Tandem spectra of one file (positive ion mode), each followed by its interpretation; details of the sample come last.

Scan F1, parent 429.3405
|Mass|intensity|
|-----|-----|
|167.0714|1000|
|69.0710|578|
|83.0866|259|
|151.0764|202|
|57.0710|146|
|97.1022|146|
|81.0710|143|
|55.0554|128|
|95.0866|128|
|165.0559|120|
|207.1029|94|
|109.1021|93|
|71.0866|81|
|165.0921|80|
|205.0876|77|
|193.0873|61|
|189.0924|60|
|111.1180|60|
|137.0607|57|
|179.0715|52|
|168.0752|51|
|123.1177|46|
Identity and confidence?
Low-mass fragments fit 111.1180 C8H15+, 109.1021 C8H13+, 97.1022 C7H13+, 95.0866 C7H11+, 83.0866 C6H11+, 81.0710 C6H9+, 71.0866 C5H11+, 69.0710 C5H9+, 57.0710 C4H9+, 55.0554 C4H7+. No confident formula. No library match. RT 454 s.

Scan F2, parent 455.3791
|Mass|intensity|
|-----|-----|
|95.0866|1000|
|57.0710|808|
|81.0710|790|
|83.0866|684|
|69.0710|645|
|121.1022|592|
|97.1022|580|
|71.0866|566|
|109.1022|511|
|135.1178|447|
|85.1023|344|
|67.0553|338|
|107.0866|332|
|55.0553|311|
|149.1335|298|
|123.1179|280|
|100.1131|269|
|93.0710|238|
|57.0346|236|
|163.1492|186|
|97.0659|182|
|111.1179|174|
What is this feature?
Low-mass fragments fit 163.1492 C12H19+, 149.1335 C11H17+, 135.1178 C10H15+, 123.1179 C9H15+, 111.1179 C8H15+, 109.1022 C8H13+, 107.0866 C8H11+, 100.1131 C6H14N+, 97.1022 C7H13+, 97.0659 C6H9O+, 95.0866 C7H11+, 93.0710 C7H9+, 85.1023 C6H13+, 83.0866 C6H11+, 81.0710 C6H9+, 71.0866 C5H11+, 69.0710 C5H9+, 67.0553 C5H7+, 57.0710 C4H9+, 57.0346 C3H5O+, 55.0553 C4H7+. No confident formula. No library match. RT 450 s.

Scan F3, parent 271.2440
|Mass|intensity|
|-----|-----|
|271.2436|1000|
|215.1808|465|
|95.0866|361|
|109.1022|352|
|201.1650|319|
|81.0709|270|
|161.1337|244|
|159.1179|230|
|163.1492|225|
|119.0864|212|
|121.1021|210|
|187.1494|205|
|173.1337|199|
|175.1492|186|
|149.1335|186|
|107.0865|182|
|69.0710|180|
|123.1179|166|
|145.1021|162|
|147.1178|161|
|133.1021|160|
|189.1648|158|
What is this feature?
Low-mass fragments fit 173.1337 C13H17+, 163.1492 C12H19+, 161.1337 C12H17+, 159.1179 C12H15+, 149.1335 C11H17+, 147.1178 C11H15+, 145.1021 C11H13+, 133.1021 C10H13+, 123.1179 C9H15+, 119.0864 C9H11+, 109.1022 C8H13+, 107.0865 C8H11+, 95.0866 C7H11+, 81.0709 C6H9+, 69.0710 C5H9+. No confident formula. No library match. RT 454 s.

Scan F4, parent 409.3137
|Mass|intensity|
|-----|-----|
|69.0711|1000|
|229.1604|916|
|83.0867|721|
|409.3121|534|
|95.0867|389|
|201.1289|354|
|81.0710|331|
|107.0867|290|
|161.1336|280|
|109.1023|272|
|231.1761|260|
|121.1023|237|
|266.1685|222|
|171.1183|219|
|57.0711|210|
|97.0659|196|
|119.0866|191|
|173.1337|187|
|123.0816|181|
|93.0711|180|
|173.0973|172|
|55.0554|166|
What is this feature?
Low-mass fragments fit 173.1337 C13H17+, 171.1183 C13H15+, 161.1336 C12H17+, 123.0816 C8H11O+, 119.0866 C9H11+, 109.1023 C8H13+, 107.0867 C8H11+, 97.0659 C6H9O+, 95.0867 C7H11+, 93.0711 C7H9+, 83.0867 C6H11+, 81.0710 C6H9+, 69.0711 C5H9+, 57.0711 C4H9+, 55.0554 C4H7+. No confident formula. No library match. RT 452 s.

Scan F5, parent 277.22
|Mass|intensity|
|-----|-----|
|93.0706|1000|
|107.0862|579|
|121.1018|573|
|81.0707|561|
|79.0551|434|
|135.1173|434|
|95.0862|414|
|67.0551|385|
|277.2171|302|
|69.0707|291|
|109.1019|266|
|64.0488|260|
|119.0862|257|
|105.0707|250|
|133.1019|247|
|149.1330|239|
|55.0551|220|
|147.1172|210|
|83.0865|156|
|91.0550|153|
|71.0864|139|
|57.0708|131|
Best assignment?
Low-mass fragments fit 71.0864 C5H11+, 69.0707 C5H9+, 67.0551 C5H7+, 57.0708 C4H9+, 55.0551 C4H7+. No confident formula. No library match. RT 455 s.

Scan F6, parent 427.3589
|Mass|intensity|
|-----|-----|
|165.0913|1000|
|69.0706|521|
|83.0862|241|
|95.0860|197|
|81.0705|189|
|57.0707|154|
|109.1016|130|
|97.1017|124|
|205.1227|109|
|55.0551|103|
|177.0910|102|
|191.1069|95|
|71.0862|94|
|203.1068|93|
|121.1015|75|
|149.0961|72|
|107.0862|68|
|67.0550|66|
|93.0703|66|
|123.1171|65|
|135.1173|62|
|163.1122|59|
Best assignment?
Low-mass fragments fit 135.1173 C10H15+, 123.1171 C9H15+, 109.1016 C8H13+, 107.0862 C8H11+, 97.1017 C7H13+, 95.0860 C7H11+, 93.0703 C7H9+, 83.0862 C6H11+, 81.0705 C6H9+, 71.0862 C5H11+, 69.0706 C5H9+, 67.0550 C5H7+, 57.0707 C4H9+, 55.0551 C4H7+. No confident formula. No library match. RT 448 s.

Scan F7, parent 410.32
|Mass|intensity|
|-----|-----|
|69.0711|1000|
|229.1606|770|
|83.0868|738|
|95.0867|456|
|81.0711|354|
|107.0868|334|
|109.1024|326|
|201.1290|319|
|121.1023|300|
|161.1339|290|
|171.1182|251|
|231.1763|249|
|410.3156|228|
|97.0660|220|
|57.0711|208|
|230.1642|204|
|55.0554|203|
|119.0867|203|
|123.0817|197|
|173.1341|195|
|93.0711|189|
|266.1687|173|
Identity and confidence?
Low-mass fragments fit 171.1182 C13H15+, 161.1339 C12H17+, 123.0817 C8H11O+, 119.0867 C9H11+, 109.1024 C8H13+, 107.0868 C8H11+, 97.0660 C6H9O+, 95.0867 C7H11+, 93.0711 C7H9+, 83.0868 C6H11+, 81.0711 C6H9+, 69.0711 C5H9+. No confident formula. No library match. RT 453 s.

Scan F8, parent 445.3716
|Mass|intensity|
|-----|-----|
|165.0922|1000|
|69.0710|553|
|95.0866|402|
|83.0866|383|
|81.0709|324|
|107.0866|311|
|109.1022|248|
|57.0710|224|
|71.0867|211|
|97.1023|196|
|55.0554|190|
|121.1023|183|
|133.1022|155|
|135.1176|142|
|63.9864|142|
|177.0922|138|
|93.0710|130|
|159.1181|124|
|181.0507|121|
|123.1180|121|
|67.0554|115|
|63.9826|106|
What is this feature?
Low-mass fragments fit 159.1181 C12H15+, 135.1176 C10H15+, 133.1022 C10H13+, 123.1180 C9H15+, 109.1022 C8H13+, 107.0866 C8H11+, 97.1023 C7H13+, 95.0866 C7H11+, 93.0710 C7H9+, 83.0866 C6H11+, 81.0709 C6H9+, 71.0867 C5H11+, 69.0710 C5H9+, 67.0554 C5H7+, 57.0710 C4H9+, 55.0554 C4H7+. No confident formula. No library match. RT 454 s.

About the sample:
Species: Euphorbiaceae
Acquired on: Q-Exactive Plus
Preparation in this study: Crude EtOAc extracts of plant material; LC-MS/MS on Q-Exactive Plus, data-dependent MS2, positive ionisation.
Method: Q-Exactive Plus, ddMS2, positive mode
Setting: New Caledonia
Extract: ethyl acetate
Material: plant crude extract
Study: New Caledonian Euphorbiaceae part2
